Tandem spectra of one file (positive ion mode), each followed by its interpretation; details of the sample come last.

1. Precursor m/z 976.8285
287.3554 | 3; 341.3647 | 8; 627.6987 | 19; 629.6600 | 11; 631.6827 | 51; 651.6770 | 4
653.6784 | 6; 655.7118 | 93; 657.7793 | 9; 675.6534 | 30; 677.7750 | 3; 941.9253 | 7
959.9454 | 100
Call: Tentative composition C63H110NO6+. Retention 71.2 min.

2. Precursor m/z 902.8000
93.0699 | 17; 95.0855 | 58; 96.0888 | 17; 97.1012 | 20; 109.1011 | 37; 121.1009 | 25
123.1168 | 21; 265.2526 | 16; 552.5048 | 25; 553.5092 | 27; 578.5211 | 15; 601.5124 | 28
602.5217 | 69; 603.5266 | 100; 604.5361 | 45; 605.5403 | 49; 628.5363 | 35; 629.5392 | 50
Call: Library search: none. No confident formula. Low-mass fragments fit 123.1168 C9H15+, 121.1009 C9H13+, 109.1011 C8H13+, 97.1012 C7H13+, 95.0855 C7H11+, 93.0699 C7H9+. Retention 71.2 min.

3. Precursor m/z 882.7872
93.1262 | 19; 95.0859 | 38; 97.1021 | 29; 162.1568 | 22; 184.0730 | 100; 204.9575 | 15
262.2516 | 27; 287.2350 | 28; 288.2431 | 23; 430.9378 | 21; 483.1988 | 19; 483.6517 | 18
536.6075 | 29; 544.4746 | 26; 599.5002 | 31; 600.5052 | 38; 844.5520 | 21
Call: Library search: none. No confident formula. Low-mass fragments fit 97.1021 C7H13+, 95.0859 C7H11+. Retention 71.2 min.

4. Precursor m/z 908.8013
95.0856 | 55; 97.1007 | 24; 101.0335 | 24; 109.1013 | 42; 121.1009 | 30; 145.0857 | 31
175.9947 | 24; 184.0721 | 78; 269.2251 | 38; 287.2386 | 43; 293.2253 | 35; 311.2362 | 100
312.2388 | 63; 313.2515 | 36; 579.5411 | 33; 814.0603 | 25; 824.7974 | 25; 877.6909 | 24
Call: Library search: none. No confident formula. Low-mass fragments fit 121.1009 C9H13+, 109.1013 C8H13+, 101.0335 C3H5N2O2+, 97.1007 C7H13+, 95.0856 C7H11+. Retention 71.2 min.

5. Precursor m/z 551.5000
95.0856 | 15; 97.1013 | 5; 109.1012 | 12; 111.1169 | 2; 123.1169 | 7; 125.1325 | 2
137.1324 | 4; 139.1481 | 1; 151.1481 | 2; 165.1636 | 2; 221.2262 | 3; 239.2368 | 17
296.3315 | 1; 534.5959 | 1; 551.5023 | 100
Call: Ion formula C35H67O4+; adduct and structure open. Likely class: Glycerolipids. Retention 71.3 min.
Fragment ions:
  95.0856 = C7H11+
  97.1013 = C7H13+
  109.1012 = C8H13+
  111.1169 = C8H15+
  123.1169 = C9H15+
  125.1325 = C9H17+
  137.1324 = C10H17+
  139.1481 = C10H19+
  151.1481 = C11H19+
  165.1636 = C12H21+
  221.2262 = C16H29+
  239.2368 = C16H31O+
  551.5023 = C35H67O4+ (precursor)

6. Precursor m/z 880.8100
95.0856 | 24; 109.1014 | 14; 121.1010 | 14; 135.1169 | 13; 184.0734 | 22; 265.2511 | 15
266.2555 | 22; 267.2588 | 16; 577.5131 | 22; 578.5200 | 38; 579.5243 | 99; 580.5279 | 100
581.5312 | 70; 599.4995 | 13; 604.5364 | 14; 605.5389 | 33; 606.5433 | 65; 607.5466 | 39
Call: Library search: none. No confident formula. Low-mass fragments fit 135.1169 C10H15+, 121.1010 C9H13+, 109.1014 C8H13+, 95.0856 C7H11+. Retention 71.4 min.

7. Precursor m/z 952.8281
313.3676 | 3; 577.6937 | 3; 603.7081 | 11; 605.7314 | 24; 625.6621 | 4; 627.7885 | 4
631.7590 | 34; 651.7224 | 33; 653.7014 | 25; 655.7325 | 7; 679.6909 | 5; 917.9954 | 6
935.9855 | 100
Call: Tentative composition C61H110NO6+. Retention 71.4 min.

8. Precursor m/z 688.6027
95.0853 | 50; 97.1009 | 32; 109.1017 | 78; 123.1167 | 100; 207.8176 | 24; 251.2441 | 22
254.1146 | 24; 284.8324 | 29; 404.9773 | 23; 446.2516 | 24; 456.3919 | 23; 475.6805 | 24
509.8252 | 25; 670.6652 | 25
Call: Tentative composition C47H78NO2+. Retention 71.4 min.
Fragment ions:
  95.0853 = C7H11+
  97.1009 = C7H13+
  109.1017 = C8H13+
  123.1167 = C9H15+

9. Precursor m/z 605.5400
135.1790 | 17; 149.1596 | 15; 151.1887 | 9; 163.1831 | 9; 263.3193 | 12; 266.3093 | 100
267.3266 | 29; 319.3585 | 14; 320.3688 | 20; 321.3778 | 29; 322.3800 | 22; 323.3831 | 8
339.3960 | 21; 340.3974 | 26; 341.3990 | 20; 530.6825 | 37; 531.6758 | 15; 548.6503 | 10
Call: Tentative composition C39H71O4+. The selected precursor is its M+2 isotope peak. Retention 71.5 min.

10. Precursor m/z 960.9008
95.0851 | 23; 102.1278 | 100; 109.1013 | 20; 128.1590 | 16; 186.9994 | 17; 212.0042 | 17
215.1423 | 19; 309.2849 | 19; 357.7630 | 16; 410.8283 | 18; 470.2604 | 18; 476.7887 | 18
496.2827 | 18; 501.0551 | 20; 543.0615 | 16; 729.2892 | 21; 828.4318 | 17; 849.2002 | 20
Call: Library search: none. No confident formula. Low-mass fragments fit 109.1013 C8H13+, 102.1278 C6H16N+, 95.0851 C7H11+. Retention 71.5 min.

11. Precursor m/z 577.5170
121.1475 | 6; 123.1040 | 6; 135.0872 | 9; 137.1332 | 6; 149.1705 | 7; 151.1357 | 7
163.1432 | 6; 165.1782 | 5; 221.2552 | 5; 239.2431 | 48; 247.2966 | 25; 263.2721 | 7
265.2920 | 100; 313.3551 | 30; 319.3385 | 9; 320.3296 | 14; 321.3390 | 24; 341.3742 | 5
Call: Ion formula C37H69O4+; adduct and structure open. This scan alone may not settle the call. Retention 71.5 min.

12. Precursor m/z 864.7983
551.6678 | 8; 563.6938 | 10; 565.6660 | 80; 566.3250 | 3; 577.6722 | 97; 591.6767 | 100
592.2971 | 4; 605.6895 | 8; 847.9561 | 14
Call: Ion formula C54H106NO6+; adduct and structure open. This scan alone may not settle the call. Retention 71.6 min.

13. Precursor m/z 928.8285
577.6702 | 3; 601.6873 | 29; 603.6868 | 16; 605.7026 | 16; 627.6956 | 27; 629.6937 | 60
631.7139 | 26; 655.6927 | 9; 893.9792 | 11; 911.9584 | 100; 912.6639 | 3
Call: Tentative composition C59H110NO6+. Retention 71.6 min.

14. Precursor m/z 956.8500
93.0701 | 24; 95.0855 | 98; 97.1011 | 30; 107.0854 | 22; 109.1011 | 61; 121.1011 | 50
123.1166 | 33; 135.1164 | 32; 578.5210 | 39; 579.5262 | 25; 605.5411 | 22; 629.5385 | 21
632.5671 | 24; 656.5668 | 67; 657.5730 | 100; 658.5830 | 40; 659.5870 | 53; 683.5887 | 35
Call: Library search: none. No confident formula. Low-mass fragments fit 135.1164 C10H15+, 123.1166 C9H15+, 121.1011 C9H13+, 109.1011 C8H13+, 107.0854 C8H11+, 97.1011 C7H13+, 95.0855 C7H11+, 93.0701 C7H9+. Retention 71.7 min.

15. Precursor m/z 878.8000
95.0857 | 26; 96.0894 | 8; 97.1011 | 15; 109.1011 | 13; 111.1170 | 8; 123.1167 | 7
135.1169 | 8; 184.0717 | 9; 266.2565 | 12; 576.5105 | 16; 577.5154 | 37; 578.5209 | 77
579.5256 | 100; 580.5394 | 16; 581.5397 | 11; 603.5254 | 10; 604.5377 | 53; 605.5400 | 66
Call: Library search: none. No confident formula. Low-mass fragments fit 135.1169 C10H15+, 123.1167 C9H15+, 111.1170 C8H15+, 109.1011 C8H13+, 97.1011 C7H13+, 95.0857 C7H11+. Retention 71.7 min.

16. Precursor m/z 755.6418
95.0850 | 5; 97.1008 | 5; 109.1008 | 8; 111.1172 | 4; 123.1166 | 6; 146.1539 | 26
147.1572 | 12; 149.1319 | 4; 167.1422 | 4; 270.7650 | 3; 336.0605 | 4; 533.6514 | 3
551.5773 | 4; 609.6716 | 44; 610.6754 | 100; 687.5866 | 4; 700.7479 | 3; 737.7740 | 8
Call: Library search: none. No confident formula. Low-mass fragments fit 146.1539 C8H20NO+, 123.1166 C9H15+, 109.1008 C8H13+, 97.1008 C7H13+. Retention 71.7 min.

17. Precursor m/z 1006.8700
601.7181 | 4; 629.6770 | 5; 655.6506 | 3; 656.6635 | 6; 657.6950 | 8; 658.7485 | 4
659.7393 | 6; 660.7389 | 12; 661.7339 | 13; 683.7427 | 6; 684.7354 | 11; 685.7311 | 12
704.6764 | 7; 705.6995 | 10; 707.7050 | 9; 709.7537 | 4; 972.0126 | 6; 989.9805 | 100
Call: Ion formula C65H116NO6+; adduct and structure open. This scan alone may not settle the call. Much of the strong signal is not assigned to this ion. Retention 71.7 min.

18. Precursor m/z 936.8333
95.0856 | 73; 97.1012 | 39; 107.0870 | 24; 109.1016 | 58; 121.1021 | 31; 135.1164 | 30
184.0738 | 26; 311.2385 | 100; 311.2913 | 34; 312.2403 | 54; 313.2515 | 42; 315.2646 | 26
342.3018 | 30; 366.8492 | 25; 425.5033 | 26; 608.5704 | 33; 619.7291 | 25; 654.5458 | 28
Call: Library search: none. No confident formula. Low-mass fragments fit 135.1164 C10H15+, 121.1021 C9H13+, 109.1016 C8H13+, 97.1012 C7H13+, 95.0856 C7H11+. Retention 71.7 min.

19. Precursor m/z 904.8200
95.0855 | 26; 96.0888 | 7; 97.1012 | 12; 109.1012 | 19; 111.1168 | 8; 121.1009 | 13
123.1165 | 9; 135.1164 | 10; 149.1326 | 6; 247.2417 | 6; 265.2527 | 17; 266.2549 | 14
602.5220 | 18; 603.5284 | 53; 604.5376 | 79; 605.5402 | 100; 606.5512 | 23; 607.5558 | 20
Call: Tentative composition C57H108NO6+. The selected precursor is its M+2 isotope peak. Retention 71.8 min.

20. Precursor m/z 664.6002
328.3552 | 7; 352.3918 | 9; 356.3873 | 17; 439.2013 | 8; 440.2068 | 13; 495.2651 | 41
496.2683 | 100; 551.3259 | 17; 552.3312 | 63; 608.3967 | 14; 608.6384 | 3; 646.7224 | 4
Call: Reads as inorganic or metal-containing ion. This scan alone may not settle the call. Retention 71.9 min.

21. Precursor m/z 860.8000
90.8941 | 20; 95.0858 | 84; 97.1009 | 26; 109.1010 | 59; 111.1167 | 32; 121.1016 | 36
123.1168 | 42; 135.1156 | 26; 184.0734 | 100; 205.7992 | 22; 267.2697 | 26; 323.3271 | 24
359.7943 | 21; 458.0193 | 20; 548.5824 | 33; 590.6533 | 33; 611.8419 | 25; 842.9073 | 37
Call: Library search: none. No confident formula. Low-mass fragments fit 123.1168 C9H15+, 121.1016 C9H13+, 111.1167 C8H15+, 109.1010 C8H13+, 97.1009 C7H13+, 95.0858 C7H11+. Retention 71.9 min.

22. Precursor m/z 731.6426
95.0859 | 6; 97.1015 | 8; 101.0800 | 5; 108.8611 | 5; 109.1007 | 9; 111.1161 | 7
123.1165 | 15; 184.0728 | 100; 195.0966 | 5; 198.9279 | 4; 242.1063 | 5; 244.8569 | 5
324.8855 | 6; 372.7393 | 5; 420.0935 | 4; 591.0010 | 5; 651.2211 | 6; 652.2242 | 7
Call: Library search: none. No confident formula. Low-mass fragments fit 123.1165 C9H15+, 111.1161 C8H15+, 109.1007 C8H13+, 97.1015 C7H13+, 95.0859 C7H11+. Retention 72.0 min.

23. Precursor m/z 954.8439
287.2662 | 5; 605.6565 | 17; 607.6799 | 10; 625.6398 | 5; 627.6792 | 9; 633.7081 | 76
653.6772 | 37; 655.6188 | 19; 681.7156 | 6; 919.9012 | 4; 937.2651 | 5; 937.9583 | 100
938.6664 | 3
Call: Tentative composition C61H112NO6+. Retention 72.1 min.

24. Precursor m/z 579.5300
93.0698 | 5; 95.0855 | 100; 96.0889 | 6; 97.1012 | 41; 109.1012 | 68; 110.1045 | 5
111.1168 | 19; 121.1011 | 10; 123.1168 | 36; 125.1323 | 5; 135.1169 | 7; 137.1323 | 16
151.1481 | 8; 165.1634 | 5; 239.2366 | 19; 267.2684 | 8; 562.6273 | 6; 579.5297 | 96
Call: Tentative composition C37H71O4+. This scan alone may not settle the call. Retention 72.1 min.
Fragment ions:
  93.0698 = C7H9+
  95.0855 = C7H11+
  97.1012 = C7H13+
  109.1012 = C8H13+
  111.1168 = C8H15+
  121.1011 = C9H13+
  123.1168 = C9H15+
  125.1323 = C9H17+
  135.1169 = C10H15+
  137.1323 = C10H17+
  151.1481 = C11H19+
  165.1634 = C12H21+
  239.2366 = C16H31O+
  267.2684 = C18H35O+
  579.5297 = C37H71O4+ (precursor)

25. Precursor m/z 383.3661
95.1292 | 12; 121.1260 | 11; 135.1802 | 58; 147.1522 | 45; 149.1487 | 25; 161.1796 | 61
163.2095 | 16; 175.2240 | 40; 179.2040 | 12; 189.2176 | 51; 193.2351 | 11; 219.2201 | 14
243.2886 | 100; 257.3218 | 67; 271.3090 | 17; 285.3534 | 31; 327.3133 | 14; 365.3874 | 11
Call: Ion formula C28H47+; adduct and structure open. This scan alone may not settle the call. Much of the strong signal is not assigned to this ion. Retention 72.4 min.

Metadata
Species: Mus musculus; MERS coronavirus
Mass spectrometer: LTQ Orbitrap Velos
Method: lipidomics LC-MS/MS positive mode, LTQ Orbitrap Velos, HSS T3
Dose: 5x10^6 pfu
Time: day 4
Treatment: icMERS-CoV MA1 infection, 5x10^6 pfu
Material: lung
Strain: C57BL/6J-hDPP4
Project: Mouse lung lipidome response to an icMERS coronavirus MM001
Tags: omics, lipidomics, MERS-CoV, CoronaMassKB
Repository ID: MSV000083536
